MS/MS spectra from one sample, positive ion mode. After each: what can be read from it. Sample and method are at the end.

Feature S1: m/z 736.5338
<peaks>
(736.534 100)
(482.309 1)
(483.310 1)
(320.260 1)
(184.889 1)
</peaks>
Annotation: Best ion formula, uncertain: C40H75NNaO9+. This scan alone may not settle the call. Retention time: 9.9 min.

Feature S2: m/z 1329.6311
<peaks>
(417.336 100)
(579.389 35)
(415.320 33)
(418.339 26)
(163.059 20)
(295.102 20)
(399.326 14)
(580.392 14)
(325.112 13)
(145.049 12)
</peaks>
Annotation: Best ion formula, uncertain: C61H101O31+. Confidence 0.53. Retention time: 4.4 min.
Peaks:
145.049 = C6H9O4+
163.059 = C6H11O5+
295.102 = C11H19O9+
325.112 = C12H21O10+
399.326 = C27H43O2+
415.320 = C27H43O3+
417.336 = C27H45O3+

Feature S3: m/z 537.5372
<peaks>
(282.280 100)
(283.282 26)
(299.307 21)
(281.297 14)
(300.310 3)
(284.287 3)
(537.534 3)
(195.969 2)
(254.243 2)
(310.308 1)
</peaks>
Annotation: [M+H]+ of C34H68N2O2; a weak lead is N-[2-(hexadecanoylamino)ethyl]hexadecanamide, CCCCCCCCCCCCCCCC(=O)NCCNC(=O)CCCCCCCCCCCCCCC or something close to it. This scan alone may not settle the call. Confidence 0.61. Retention time: 11.9 min.
Peaks:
282.280 = C18H36NO+
299.307 = C18H39N2O+
537.534 = C34H69N2O2+ (precursor)
Possible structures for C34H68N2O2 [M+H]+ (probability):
N-[2-(hexadecanoylamino)ethyl]hexadecanamide, CCCCCCCCCCCCCCCC(=O)NCCNC(=O)CCCCCCCCCCCCCCC (0.61)
other (0.39)

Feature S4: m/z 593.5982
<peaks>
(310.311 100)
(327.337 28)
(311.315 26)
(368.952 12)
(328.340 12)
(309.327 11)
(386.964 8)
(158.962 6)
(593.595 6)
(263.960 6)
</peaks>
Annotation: [M+H]+ of C38H76N2O2; probably CCCCCCCCCCCCCCCCCC(=O)NCCNC(=O)CCCCCCCCCCCCCCCCC or a near isomer. Confidence 0.74. Retention time: 11.9 min.
Peaks:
309.327 = C20H41N2+
310.311 = C20H40NO+
327.337 = C20H43N2O+
593.595 = C38H77N2O2+ (precursor)
Possible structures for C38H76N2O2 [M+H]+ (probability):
CCCCCCCCCCCCCCCCCC(=O)NCCNC(=O)CCCCCCCCCCCCCCCCC (0.74)
other (0.26)

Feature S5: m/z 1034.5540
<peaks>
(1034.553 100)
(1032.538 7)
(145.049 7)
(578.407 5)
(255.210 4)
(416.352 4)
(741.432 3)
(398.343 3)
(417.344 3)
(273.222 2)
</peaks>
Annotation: The ion is C50H84NO21+. Confidence 1.00. Retention time: 4.6 min.
Peaks:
145.049 = C6H9O4+
255.210 = C19H27+
398.343 = C27H44NO+
416.352 = C27H46NO2+
578.407 = C33H56NO7+
1034.553 = C50H84NO21+ (precursor)

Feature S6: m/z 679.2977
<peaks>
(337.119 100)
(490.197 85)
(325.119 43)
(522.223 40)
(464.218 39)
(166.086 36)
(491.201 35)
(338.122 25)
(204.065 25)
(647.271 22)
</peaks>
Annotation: [M+H]+ of C35H42N4O10; best candidate, uncertain: Hv-NCC-1, COC(=O)C1C(=O)c2c([nH]c(Cc3[nH]c(C=O)c(C)c3CCO)c2C)C1c1[nH]c(CC2NC(=O)C(C(O)CO)=C2C)c(C)c1CCC(=O)O. Likely class: Tetrapyrroles and derivatives. Confidence 0.69. Retention time: 4.4 min.
Peaks:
166.086 = C9H12NO2+
204.065 = C11H10NO3+
325.119 = C18H17N2O4+
337.119 = C19H17N2O4+
464.218 = C26H30N3O5+
490.197 = C27H28N3O6+
522.223 = C28H32N3O7+
647.271 = C34H39N4O9+ (loss of CH4O)
Possible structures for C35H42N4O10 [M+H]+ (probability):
Hv-NCC-1, COC(=O)C1C(=O)c2c([nH]c(Cc3[nH]c(C=O)c(C)c3CCO)c2C)C1c1[nH]c(CC2NC(=O)C(C(O)CO)=C2C)c(C)c1CCC(=O)O (0.69)
other (0.31)

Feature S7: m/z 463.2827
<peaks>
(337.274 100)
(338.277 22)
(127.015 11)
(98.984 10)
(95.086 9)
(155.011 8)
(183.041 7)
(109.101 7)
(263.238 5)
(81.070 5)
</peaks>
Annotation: [M+H]+ of C23H43O7P; a weak lead is CCCCCC=CCC=CCCCCCCCC(=O)OCC(O)COP(=O)(O)OCC or something close to it. Confidence 0.53. Retention time: 7.4 min.
Peaks:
81.070 = C6H9+
95.086 = C7H11+
98.984 = H4O4P+
109.101 = C8H13+
127.015 = C2H8O4P+
155.011 = C3H8O5P+
183.041 = C5H12O5P+
337.274 = C21H37O3+
Possible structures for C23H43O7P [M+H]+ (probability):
CCCCCC=CCC=CCCCCCCCC(=O)OCC(O)COP(=O)(O)OCC (0.41)
CCCCCC=CCC=CCCCCCCCC(=O)OC(CO)COP(=O)(O)OCC (in silico) (0.05)
other (0.54)

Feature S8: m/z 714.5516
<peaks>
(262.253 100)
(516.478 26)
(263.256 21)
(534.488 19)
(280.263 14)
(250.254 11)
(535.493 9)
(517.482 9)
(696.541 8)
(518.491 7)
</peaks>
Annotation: Tentatively the lipid HexCer 34:2;O3 (C40H75NO9, [M+H]+). Confidence 0.53. Retention time: 9.9 min.
Peaks:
262.253 = C18H32N+
280.263 = C18H34NO+
516.478 = C34H62NO2+
518.491 = C34H64NO2+
534.488 = C34H64NO3+
696.541 = C40H74NO8+ (loss of H2O)

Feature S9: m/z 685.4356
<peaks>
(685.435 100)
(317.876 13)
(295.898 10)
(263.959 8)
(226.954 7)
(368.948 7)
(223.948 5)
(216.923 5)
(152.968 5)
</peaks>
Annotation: The ion is C42H63NaO4P+. Another ion of the same compound would help confirm this. Retention time: 11.7 min.

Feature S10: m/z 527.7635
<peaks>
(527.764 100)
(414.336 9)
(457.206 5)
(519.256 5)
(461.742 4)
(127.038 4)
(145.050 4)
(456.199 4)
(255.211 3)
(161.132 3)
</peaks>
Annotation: Low-mass fragments fit 161.132 C12H17+. No confident formula. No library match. Retention time: 4.5 min.

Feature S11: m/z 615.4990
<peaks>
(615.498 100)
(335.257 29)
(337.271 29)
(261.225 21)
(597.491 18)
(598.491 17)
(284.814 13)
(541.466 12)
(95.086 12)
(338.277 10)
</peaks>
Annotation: The ion is C39H67O5+. This scan alone may not settle the call. Retention time: 10.4 min.

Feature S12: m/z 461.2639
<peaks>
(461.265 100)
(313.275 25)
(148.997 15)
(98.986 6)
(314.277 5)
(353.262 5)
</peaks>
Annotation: [M+Na]+ of C21H43O7P; a weak lead is CCCCCCCCCCCCCCCC(=O)OCC(O)COP(=O)(O)OCC or something close to it. Confidence 0.69. Retention time: 7.8 min.
Peaks:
148.997 = C2H7NaO4P+
313.275 = C19H37O3+
461.265 = C21H43NaO7P+ (precursor)
Possible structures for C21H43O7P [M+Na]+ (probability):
CCCCCCCCCCCCCCCC(=O)OCC(O)COP(=O)(O)OCC (0.69)
CCCCCCCCCCCCCCCC(=O)OCC(O)COP(=O)(OC)OC (0.07)
other (0.24)

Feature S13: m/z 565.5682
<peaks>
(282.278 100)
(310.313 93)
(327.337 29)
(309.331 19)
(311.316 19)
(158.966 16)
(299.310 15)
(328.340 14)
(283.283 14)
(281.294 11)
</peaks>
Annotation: The ion is C36H73N2O2+. This scan alone may not settle the call. Retention time: 13.1 min.

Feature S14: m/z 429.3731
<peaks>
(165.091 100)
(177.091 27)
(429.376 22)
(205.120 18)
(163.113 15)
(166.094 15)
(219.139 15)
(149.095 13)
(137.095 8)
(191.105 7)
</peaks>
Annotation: The ion is C29H49O2+. This scan alone may not settle the call. Confidence 0.94. Retention time: 10.6 min.
Peaks:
137.095 = C9H13O+
149.095 = C10H13O+
165.091 = C10H13O2+
177.091 = C11H13O2+
429.376 = C29H49O2+ (precursor)
Possible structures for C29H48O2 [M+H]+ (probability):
C=C(C)CCCC(C)CCCC(C)CCCC1(C)CCc2c(C)c(O)c(C)c(C)c2O1 (0.30)
C=C(C)C(CCC(C)CCCC(C)C)CCC1(C)CCc2c(C)c(O)c(C)c(C)c2O1 (0.03)
other (0.67)

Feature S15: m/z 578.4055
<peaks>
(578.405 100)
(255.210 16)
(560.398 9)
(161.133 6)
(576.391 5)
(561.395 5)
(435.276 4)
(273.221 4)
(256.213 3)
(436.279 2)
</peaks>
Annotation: [M+H]+ of C33H55NO7; a weak lead is CC1CCC2(NC1)OC1CC3C4CCC5CC(OC6OC(CO)C(O)C(O)C6O)CCC5(C)C4CCC3(C)C1C2C or something close to it. This scan alone may not settle the call. Confidence 0.56. Retention time: 4.6 min.
Peaks:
161.133 = C12H17+
255.210 = C19H27+
273.221 = C19H29O+
436.279 = C25H40O6+•
578.405 = C33H56NO7+ (precursor)
Possible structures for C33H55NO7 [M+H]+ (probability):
CC1CCC2(NC1)OC1CC3C4CCC5CC(OC6OC(CO)C(O)C(O)C6O)CCC5(C)C4CCC3(C)C1C2C (0.56)
Capsicastrine, CC1CCC(C(C)C2C(O)CC3C4CC=C5CC(OC6OC(CO)C(O)C(O)C6O)CCC5(C)C4CCC32C)NC1 (0.06)
other (0.38)

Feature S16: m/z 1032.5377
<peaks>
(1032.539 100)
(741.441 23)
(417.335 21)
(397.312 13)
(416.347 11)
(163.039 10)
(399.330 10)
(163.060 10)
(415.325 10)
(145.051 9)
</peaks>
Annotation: [M+H]+ of C50H81NO21; a weak lead is Dehydrotomatine, CC1CCC2(NC1)OC1CC3C4CC=C5CC(OC6OC(CO)C(OC7OC(CO)C(O)C(OC8OCC(O)C(O)C8O)C7OC7OC(CO)C(O)C(O)C7O)C(O)C6O)CCC5(C)C4CCC3(C)C1C2C or something close to it. Confidence 0.61. Retention time: 4.5 min.
Peaks:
163.039 = C9H7O3+
163.060 = C6H11O5+
417.335 = C27H45O3+
741.441 = C39H65O13+
1032.539 = C50H82NO21+ (precursor)
Possible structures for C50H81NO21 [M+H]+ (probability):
Dehydrotomatine, CC1CCC2(NC1)OC1CC3C4CC=C5CC(OC6OC(CO)C(OC7OC(CO)C(O)C(OC8OCC(O)C(O)C8O)C7OC7OC(CO)C(O)C(O)C7O)C(O)C6O)CCC5(C)C4CCC3(C)C1C2C (0.61)
other (0.39)

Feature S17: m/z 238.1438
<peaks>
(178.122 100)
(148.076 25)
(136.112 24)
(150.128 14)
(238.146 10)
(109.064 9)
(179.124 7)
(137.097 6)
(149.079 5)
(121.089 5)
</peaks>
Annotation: C13H20NO3+; most likely C13H19NO3 as [M+H]+. No structure assigned. Confidence 0.85. Retention time: 5.5 min.
Peaks:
109.064 = C7H9O+
136.112 = C9H14N+
148.076 = C9H10NO+ (loss of C4H10O2)
150.128 = C10H16N+ (loss of C3H4O3)
178.122 = C11H16NO+ (loss of C2H4O2)
238.146 = C13H20NO3+ (precursor)

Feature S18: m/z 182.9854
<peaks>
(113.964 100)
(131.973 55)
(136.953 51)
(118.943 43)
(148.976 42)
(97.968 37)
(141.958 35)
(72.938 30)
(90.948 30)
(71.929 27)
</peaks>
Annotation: Reads as inorganic or metal-containing ion. Confidence 0.80. Retention time: 13.4 min.

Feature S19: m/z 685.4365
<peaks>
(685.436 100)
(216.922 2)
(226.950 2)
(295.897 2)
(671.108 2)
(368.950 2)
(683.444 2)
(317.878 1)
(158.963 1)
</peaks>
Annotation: The ion is C42H63NaO4P+. Another ion of the same compound would help confirm this. Retention time: 11.7 min.

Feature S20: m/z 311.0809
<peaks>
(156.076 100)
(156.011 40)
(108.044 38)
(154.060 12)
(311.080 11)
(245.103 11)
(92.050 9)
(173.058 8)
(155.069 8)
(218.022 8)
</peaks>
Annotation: [M+H]+ of C12H14N4O4S, probably Sulfadimethoxine, COc1cc(NS(=O)(=O)c2ccc(N)cc2)nc(OC)n1. Confidence 0.79. Retention time: 4.4 min.
Peaks:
92.050 = C6H6N+ (piece *c1ccc(N)cc1)
108.044 = C6H6NO+
154.060 = C6H8N3O2+ (piece *Nc1cc(OC)nc(OC)n1)
156.011 = C6H6NO2S+ (piece *S(=O)(=O)c1ccc(N)cc1)
156.076 = C6H10N3O2+ (piece *Nc1cc(OC)nc(OC)n1)
218.022 = C6H8N3O4S+ (piece *S(=O)(=O)Nc1cc(OC)nc(OC)n1)
245.103 = C12H13N4O2+ (loss of H2O2S)
311.080 = C12H15N4O4S+ (precursor)
Possible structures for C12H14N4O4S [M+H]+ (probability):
Sulfadimethoxine, COc1cc(NS(=O)(=O)c2ccc(N)cc2)nc(OC)n1 (0.79)
sulphamoprine, COc1cc(OC)nc(NS(=O)(=O)c2ccc(N)cc2)n1 (0.09)
Sulfadoxine, COc1ncnc(NS(=O)(=O)c2ccc(N)cc2)c1OC (0.05)
other (0.07)

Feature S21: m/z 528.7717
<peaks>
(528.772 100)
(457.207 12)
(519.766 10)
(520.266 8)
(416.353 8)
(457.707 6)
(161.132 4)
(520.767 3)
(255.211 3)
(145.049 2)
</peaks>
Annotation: Low-mass fragments fit 161.132 C12H17+. No confident formula. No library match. Retention time: 4.5 min.

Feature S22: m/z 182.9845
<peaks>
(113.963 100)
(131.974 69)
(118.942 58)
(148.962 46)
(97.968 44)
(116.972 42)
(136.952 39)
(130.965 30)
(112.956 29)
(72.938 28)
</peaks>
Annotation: Reads as inorganic or metal-containing ion. Confidence 0.80. Retention time: 13.3 min.

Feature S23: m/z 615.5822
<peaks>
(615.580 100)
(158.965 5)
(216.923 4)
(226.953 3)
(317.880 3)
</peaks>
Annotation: The ion is C38H76N2NaO2+. Another ion of the same compound would help confirm this. Retention time: 11.8 min.

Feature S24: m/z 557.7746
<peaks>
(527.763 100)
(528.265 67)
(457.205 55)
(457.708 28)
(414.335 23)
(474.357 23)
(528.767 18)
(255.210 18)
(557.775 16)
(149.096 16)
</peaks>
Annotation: Mass differences fit CH2O to 527.763. Low-mass fragments fit 149.096 C10H13O+. No confident formula. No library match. Retention time: 4.3 min.

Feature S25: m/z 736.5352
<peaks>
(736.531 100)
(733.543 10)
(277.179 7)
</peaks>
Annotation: Best ion formula, uncertain: C40H75NNaO9+. This scan alone may not settle the call. Retention time: 9.8 min.

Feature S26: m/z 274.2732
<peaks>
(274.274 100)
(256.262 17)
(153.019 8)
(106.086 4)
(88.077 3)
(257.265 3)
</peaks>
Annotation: The ion is C16H36NO2+. Retention time: 5.7 min.

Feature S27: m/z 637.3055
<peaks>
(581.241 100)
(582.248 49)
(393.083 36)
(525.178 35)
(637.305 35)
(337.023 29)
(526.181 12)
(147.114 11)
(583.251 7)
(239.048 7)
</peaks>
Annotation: Best ion formula, uncertain: C33H51O8P2+. Confidence 0.58. Retention time: 8.7 min.
Peaks:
337.023 = C11H15O8P2+
525.178 = C25H35O8P2+
581.241 = C29H43O8P2+ (loss of C4H8)
582.248 = C29H44O8P2+•
637.305 = C33H51O8P2+ (precursor)
Possible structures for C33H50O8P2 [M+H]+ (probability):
CC(C)(C)c1ccc(OP2(=O)OCC3(CO2)COP(=O)(Oc2ccc(C(C)(C)C)cc2C(C)(C)C)OC3)c(C(C)(C)C)c1 (0.47)
other (0.53)

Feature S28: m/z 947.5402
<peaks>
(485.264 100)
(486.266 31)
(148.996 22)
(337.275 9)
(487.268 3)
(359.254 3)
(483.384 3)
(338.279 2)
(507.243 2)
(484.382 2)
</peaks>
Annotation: Best ion formula, uncertain: C46H86NaO14P2+. Confidence 0.85. Retention time: 7.4 min.
Peaks:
148.996 = C2H7NaO4P+
337.275 = C21H37O3+

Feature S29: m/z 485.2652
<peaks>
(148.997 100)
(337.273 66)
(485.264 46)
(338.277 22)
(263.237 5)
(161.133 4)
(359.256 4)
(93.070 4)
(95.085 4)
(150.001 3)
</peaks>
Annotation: [M+Na]+ of C23H43O7P; a weak lead is CCCCCC=CCC=CCCCCCCCC(=O)OCC(O)COP(=O)(O)OCC or something close to it. Likely class: Glycerophospholipids. Confidence 0.52. Retention time: 7.4 min.
Peaks:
148.997 = C2H7NaO4P+
161.133 = C12H17+
263.237 = C18H31O+
337.273 = C21H37O3+
359.256 = C21H36NaO3+
485.264 = C23H43NaO7P+ (precursor)
Possible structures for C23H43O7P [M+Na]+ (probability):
CCCCCC=CCC=CCCCCCCCC(=O)OCC(O)COP(=O)(O)OCC (0.35)
CCCCCC=CCC=CCCCCCCCC(=O)OCC(O)COP(=O)(OC)OC (in silico) (0.07)
other (0.58)

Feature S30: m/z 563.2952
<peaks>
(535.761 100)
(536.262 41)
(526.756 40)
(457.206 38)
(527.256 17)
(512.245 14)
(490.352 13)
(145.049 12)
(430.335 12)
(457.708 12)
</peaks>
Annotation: No confident formula. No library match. Retention time: 4.4 min.

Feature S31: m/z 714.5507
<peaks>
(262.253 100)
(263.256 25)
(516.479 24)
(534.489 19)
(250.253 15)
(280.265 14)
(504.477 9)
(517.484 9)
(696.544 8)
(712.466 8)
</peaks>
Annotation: Tentatively the lipid HexCer 34:2;O3 (C40H75NO9, [M+H]+). Confidence 0.53. Retention time: 9.9 min.
Peaks:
250.253 = C17H32N+
262.253 = C18H32N+
504.477 = C33H62NO2+
516.479 = C34H62NO2+
534.489 = C34H64NO3+

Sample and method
Source given for the study: food metagenome
Mass spectrometer: maXis
Material: food and beverage
Method: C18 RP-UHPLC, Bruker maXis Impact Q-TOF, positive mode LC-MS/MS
Extract: ethanol
Dataset: Global Foodomics dataset 3500
